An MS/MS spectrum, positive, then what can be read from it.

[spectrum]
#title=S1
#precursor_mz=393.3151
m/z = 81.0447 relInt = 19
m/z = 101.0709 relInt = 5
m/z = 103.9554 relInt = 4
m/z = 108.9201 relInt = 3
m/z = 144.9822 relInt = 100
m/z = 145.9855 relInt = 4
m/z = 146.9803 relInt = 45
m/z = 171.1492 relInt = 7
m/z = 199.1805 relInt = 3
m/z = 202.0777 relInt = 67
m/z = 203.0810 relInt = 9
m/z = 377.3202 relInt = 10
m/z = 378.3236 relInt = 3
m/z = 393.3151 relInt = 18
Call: Tentative composition C28H41O+. This scan alone may not settle the call. Much of the strong signal is not assigned to this ion.
